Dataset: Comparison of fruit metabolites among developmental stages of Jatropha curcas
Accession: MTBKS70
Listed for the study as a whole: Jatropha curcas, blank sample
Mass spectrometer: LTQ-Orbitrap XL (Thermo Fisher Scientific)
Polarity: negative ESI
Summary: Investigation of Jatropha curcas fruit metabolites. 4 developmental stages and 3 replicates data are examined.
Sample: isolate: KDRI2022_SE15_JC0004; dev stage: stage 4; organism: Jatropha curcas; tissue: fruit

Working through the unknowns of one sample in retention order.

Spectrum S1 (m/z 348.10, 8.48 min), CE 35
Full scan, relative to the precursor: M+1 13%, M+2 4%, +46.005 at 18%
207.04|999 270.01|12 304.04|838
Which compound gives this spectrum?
[M-H]- of C16H19N3O4S; a weak lead is Ampicillin, CC1(C)SC2C(NC(=O)C(N)c3ccccc3)C(=O)N2C1C(=O)O or something close to it. A better scan would help confirm this. Confidence 0.68.
Structure candidates for C16H19N3O4S [M-H]-, most likely first: Ampicillin, CC1(C)SC2C(NC(=O)C(N)c3ccccc3)C(=O)N2C1C(=O)O: 68%; Penicillin T, CC1(C)SC2C(NC(=O)Cc3ccc(N)cc3)C(=O)N2C1C(=O)O: 3%; something else: 29%

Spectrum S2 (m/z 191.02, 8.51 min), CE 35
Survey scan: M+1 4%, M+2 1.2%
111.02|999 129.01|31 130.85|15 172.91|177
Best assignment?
Ion formula probably C6H7O7-.

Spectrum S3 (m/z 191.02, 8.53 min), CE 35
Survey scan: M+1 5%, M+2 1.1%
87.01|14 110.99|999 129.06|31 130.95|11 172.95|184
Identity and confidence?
Composition C6H7O7-; not identified further. A better scan would help confirm this.

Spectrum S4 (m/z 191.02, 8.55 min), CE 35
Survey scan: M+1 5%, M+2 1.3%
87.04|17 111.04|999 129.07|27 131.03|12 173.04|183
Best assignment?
Composition C6H7O7-; not identified further. A better scan would help confirm this.

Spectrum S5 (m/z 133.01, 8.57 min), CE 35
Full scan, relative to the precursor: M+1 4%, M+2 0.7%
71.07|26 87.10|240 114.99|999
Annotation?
Composition C4H5O5-; not identified further. A better scan would help confirm this.

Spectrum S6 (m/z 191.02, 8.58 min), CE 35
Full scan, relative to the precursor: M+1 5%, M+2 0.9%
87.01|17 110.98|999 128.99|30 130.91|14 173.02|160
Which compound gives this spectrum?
Composition C6H7O7-; not identified further. A better scan would help confirm this.

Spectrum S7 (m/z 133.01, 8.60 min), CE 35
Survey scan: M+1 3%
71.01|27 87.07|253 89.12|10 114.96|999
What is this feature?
Reads as inorganic or metal-containing ion. Confidence 0.80.

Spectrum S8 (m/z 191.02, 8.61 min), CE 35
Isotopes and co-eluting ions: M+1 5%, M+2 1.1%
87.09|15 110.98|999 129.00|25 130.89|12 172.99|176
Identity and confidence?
Reads as inorganic or metal-containing ion. Confidence 0.80.

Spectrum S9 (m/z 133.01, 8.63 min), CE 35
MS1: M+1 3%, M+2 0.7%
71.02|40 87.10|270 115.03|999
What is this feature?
Composition C4H5O5-; not identified further. A better scan would help confirm this.

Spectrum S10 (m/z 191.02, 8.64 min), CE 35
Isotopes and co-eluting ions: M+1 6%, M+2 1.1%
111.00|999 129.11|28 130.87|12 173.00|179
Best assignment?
Composition C6H7O7-; not identified further. A better scan would help confirm this.

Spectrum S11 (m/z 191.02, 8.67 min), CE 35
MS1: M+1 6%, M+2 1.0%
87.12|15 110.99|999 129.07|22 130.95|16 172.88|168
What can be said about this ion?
Reads as inorganic or metal-containing ion. Confidence 0.65.

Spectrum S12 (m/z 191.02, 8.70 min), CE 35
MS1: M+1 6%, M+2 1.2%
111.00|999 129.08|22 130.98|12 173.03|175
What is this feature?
Ion formula probably C6H7O7-. A better scan would help confirm this.

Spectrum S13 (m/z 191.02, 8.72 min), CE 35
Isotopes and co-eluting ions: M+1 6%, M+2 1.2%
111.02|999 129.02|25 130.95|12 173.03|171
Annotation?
Ion formula probably C6H7O7-. A better scan would help confirm this.

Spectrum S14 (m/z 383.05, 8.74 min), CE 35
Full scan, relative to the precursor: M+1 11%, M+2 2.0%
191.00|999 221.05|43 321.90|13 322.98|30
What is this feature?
Composition C12H15O14-; not identified further. Another ion of the same compound would help confirm this.

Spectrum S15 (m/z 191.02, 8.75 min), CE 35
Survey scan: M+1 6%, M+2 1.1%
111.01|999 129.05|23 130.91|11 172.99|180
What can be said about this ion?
Ion formula probably C6H7O7-.

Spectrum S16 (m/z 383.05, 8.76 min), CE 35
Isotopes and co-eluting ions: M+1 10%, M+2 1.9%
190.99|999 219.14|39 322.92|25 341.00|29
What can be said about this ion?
Reads as inorganic or metal-containing ion. Confidence 0.65.

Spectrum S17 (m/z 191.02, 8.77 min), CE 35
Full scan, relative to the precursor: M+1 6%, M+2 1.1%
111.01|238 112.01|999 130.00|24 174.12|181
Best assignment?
Ion formula probably C6H7O7-. A better scan would help confirm this.

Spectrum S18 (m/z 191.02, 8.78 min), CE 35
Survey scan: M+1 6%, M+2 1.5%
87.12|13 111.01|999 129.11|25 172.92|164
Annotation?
Ion formula probably C6H7O7-. Confidence 0.89.
Structure candidates for C6H8O7 [M-H]-, most likely first: Citric acid, O=C(O)CC(O)(CC(=O)O)C(=O)O: 32%; Glucaro-1,4-lactone, O=C1OC(C(O)C(=O)O)C(O)C1O: 5%; something else: 63%

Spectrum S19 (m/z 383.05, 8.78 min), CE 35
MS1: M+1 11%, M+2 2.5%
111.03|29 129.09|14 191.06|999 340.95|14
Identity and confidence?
Composition C12H15O14-; not identified further. Another ion of the same compound would help confirm this.
